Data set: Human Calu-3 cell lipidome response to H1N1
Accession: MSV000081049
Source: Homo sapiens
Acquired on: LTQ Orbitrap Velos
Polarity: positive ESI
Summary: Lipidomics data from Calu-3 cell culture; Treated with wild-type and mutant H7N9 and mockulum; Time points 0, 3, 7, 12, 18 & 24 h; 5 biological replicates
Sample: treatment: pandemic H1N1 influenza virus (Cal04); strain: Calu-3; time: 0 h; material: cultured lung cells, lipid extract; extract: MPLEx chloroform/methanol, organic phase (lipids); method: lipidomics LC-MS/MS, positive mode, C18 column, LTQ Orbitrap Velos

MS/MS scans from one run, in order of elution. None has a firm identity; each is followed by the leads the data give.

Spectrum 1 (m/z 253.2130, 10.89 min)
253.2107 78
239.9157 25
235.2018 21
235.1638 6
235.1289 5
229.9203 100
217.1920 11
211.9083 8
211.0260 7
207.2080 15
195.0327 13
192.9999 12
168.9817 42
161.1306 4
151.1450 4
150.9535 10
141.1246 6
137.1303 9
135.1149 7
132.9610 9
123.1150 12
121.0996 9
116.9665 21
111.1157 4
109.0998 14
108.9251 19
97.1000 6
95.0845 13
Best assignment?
Mass differences fit H2O to 235.2018, 2 H2O to 217.1920, CH2O2 to 207.2080. No confident formula. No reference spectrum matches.

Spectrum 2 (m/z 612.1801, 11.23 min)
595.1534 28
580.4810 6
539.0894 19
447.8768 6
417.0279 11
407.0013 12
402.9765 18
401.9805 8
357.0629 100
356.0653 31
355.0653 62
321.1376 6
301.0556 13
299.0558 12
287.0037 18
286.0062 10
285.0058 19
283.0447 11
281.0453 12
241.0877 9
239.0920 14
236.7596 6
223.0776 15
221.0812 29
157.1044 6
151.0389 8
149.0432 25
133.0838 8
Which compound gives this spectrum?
Reads as siloxane background ion. This scan alone may not settle the call.

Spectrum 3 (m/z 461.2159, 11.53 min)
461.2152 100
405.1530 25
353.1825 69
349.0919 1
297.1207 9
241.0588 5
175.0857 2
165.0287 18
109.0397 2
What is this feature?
Mass differences fit C4H8 to 405.1530. Candidate ion formulas, none certain: C19H34N4O7P+ (score 0.31, explains 100%). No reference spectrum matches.

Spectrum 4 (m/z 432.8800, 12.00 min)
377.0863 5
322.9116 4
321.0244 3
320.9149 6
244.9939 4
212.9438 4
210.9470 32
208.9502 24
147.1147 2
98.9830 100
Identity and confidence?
Reads as inorganic or metal-containing ion.

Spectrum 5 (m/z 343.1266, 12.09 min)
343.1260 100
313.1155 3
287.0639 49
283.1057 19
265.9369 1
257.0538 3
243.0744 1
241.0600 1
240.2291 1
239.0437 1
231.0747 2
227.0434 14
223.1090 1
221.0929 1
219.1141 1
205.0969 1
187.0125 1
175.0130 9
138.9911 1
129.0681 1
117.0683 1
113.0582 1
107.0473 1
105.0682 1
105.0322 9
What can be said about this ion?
Mass differences fit C4H8 to 287.0639, C2H4O2 to 283.1057. No confident formula. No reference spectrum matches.

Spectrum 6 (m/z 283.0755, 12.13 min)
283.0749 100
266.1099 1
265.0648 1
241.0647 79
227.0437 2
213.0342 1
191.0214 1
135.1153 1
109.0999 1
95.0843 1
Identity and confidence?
Mass differences fit C2H2O to 241.0647. Candidate ion formulas, none certain: C20H11O2+ (score 0.83, explains 63%). The first would be C20H10O2 as [M+H]+. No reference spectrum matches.

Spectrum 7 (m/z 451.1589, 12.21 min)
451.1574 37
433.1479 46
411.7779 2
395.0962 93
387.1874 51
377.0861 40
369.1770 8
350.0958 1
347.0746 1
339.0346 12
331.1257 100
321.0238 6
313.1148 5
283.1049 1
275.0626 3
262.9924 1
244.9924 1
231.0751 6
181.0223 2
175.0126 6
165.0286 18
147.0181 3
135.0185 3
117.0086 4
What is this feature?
Mass differences fit H2O to 433.1479, C4H8 to 395.0962. No confident formula. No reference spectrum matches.

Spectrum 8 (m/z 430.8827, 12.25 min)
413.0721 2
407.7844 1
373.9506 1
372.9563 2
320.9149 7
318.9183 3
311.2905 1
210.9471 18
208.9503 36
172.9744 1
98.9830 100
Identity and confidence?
Reads as inorganic or metal-containing ion.

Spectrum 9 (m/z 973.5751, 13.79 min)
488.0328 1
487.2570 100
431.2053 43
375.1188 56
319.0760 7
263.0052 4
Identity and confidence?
Tentative composition C54H82N2NaO12+. This scan alone may not settle the call.

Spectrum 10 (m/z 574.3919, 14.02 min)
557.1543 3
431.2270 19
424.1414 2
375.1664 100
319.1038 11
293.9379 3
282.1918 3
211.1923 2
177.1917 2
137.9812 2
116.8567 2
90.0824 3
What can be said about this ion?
Candidate ion formulas, none certain: C30H56NO9+ (score 0.11, explains 65%). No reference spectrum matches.

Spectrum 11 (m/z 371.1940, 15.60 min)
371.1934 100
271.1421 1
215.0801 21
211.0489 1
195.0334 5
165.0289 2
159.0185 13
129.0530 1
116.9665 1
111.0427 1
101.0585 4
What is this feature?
Reads as metal adduct ion.

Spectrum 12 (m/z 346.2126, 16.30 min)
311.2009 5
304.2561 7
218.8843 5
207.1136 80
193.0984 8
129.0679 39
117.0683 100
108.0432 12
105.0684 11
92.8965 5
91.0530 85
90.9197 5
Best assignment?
Tentative composition C19H28N3O3+.

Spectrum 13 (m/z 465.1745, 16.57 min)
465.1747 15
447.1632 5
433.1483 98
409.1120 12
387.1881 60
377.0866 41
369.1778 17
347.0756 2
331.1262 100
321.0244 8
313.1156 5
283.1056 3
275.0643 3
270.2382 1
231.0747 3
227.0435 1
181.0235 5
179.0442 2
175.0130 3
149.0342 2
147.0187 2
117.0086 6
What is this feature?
Mass differences fit CH4O to 433.1483, C4H8 to 409.1120. Candidate ion formulas, none certain: C17H30N4O9P+ (score 0.12, explains 98%). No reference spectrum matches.

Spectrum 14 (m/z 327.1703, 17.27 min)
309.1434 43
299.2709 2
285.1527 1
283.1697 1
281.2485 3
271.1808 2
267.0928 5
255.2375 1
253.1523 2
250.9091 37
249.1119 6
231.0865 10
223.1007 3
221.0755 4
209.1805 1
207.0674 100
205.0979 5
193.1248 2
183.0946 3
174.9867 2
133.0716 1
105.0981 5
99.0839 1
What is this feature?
Tentative composition C19H23N2O3+.
Assigned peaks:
207.0674: C14H9NO+•
205.0979: C11H13N2O2+ (C8H10O lost)

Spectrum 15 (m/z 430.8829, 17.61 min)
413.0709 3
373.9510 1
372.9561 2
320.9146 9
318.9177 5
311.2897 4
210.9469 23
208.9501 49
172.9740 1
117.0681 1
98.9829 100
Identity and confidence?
Reads as inorganic or metal-containing ion.

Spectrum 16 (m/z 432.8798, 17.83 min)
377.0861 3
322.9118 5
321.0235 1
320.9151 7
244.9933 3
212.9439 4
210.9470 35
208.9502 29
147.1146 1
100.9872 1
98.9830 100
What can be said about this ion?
Reads as inorganic or metal-containing ion.

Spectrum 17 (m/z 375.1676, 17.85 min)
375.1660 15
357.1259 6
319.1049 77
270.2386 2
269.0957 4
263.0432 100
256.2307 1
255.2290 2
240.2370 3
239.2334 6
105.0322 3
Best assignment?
Mass differences fit C4H8 to 319.1049. No confident formula. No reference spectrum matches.

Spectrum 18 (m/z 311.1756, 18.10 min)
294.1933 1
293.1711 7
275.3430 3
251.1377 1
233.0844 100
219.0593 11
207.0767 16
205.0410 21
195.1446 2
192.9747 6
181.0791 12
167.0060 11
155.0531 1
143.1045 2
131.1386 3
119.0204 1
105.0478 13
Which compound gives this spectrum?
Tentative composition C19H23N2O2+.
Assigned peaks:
233.0844: C16H11NO+•

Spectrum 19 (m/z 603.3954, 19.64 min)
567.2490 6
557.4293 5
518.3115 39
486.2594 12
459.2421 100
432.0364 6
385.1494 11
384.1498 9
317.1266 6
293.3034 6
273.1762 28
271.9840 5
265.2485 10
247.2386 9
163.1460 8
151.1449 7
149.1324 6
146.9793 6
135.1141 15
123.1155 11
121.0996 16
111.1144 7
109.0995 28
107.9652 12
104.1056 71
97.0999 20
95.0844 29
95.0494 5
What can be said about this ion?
By mass alone: 149.1324 C11H17+, 95.0494 C6H7O+. No confident formula. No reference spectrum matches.
